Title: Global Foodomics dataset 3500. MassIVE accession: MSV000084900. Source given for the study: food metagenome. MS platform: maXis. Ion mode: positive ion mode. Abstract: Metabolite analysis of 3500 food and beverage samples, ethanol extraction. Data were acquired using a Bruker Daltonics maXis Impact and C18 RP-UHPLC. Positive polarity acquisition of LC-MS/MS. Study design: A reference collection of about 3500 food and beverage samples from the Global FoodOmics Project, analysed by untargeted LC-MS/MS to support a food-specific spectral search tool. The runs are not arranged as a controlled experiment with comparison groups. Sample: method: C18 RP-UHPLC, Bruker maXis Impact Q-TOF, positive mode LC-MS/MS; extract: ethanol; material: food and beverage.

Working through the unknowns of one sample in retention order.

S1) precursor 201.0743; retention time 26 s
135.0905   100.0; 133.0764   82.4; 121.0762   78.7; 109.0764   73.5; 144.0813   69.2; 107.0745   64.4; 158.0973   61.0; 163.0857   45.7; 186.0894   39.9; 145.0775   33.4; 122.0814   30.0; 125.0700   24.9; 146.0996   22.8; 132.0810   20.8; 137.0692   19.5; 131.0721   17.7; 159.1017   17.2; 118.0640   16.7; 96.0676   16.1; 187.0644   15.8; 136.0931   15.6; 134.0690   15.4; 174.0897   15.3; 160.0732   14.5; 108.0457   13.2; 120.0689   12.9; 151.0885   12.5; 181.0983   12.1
Fragments with one fitting formula: 133.0764 C8H9N2+, 132.0810 C9H10N+, 121.0762 C7H9N2+, 109.0764 C6H9N2+.

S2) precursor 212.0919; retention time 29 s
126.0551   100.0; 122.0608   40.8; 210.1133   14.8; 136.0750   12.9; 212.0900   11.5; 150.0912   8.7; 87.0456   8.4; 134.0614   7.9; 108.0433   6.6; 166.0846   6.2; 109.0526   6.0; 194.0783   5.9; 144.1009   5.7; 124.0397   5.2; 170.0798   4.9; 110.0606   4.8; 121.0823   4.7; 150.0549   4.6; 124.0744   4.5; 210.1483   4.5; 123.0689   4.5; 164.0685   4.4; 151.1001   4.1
Ion C10H14NO4+, likely [M+H]+ of C10H13NO4; structure open. A better scan would help confirm this.
Assigned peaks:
- m/z 110.0606 C6H8NO+ (loss of C4H6O3)
- m/z 122.0608 C7H8NO+ (loss of C3H6O3)
- m/z 124.0397 C6H6NO2+ (loss of C4H8O2)
- m/z 126.0551 C6H8NO2+ (loss of C4H6O2)
- m/z 134.0614 C8H8NO+ (loss of C2H6O3)
- m/z 150.0549 C8H8NO2+ (loss of C2H6O2)
- m/z 150.0912 C9H12NO+ (loss of CH2O3)
- m/z 212.0900 C10H14NO4+ precursor

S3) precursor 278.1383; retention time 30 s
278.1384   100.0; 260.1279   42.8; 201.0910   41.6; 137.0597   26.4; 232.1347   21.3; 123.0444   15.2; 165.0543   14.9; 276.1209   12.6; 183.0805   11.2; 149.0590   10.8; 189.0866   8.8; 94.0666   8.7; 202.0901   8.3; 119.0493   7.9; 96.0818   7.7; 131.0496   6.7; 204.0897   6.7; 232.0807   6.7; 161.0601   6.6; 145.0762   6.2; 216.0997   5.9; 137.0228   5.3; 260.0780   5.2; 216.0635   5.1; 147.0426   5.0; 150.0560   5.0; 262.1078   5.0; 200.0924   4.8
Ion C15H20NO4+, likely [M+H]+ of C15H19NO4; structure open.
Assigned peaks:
- m/z 96.0818 C6H10N+ (loss of C9H10O4)
- m/z 119.0493 C8H7O+ (loss of C7H13NO3)
- m/z 123.0444 C7H7O2+ (loss of C8H13NO2)
- m/z 131.0496 C9H7O+ (loss of C6H13NO3)
- m/z 137.0228 C7H5O3+ (loss of C8H15NO)
- m/z 137.0597 C8H9O2+ (loss of C7H11NO2)
- m/z 150.0560 C8H8NO2+ (loss of C7H12O2)
- m/z 161.0601 C10H9O2+ (loss of C5H11NO2)
- m/z 165.0543 C9H9O3+ (loss of C6H11NO)
- m/z 183.0805 C13H11O+ (loss of C2H9NO3)
- m/z 200.0924 C9H14NO4+ (loss of C6H6)
- m/z 201.0910 C13H13O2+ (loss of C2H7NO2)
- m/z 232.1347 C14H18NO2+ (loss of CH2O2)
- m/z 260.1279 C15H18NO3+ (loss of H2O)
- m/z 262.1078 C14H16NO4+ (loss of CH4)
- m/z 278.1384 C15H20NO4+ precursor
